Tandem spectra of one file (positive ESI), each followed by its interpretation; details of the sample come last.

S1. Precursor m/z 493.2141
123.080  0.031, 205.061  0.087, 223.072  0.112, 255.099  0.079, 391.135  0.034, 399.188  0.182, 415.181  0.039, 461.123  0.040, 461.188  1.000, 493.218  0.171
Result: No confident match or formula. tR 135 s.

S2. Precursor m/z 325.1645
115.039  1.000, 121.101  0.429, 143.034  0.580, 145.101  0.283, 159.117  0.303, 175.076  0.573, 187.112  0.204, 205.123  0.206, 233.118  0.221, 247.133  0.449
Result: By mass alone: 143.034 C6H7O4+, 115.039 C5H7O3+. tR 453 s.

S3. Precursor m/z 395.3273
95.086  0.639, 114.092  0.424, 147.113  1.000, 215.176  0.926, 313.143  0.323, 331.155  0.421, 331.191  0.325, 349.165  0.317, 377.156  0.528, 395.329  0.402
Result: By mass alone: 147.113 C6H15N2O2+, 114.092 C6H12NO+, 95.086 C7H11+. tR 392 s.

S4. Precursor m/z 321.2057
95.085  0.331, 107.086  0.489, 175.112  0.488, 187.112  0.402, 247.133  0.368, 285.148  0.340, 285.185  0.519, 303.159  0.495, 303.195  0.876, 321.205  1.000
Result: By mass alone: 107.086 C8H11+, 95.085 C7H11+. tR 511 s.

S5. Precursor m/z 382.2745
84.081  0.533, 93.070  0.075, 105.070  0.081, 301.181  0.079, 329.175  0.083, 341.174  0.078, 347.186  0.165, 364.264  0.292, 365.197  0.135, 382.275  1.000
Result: By mass alone: 105.070 C8H9+, 93.070 C7H9+, 84.081 C5H10N+. Commonly read as 84.081 (lysine or pipecolate immonium), though other structures fit. tR 439 s.

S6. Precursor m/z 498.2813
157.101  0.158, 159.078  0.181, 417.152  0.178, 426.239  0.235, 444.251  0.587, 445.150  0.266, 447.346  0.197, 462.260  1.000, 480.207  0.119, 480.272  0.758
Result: No confident match or formula. tR 280 s.

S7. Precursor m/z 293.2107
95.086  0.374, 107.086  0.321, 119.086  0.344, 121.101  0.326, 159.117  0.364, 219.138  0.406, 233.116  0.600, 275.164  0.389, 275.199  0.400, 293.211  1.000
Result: By mass alone: 119.086 C9H11+, 107.086 C8H11+, 95.086 C7H11+. tR 510 s.

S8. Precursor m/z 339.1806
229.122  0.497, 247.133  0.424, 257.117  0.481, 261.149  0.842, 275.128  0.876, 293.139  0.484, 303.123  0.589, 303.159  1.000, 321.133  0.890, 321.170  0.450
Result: Unassigned. tR 296 s.

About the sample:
Source given for the study: environmental samples
Mass spectrometer: Q Exactive
This injection: method: C18 reverse phase, positive ESI, Q Exactive; material: seawater dissolved organic matter; extract: PPL solid-phase extraction, methanol elution; latitude and longitude as deposited: 34.85 N, 121.53 W
Title: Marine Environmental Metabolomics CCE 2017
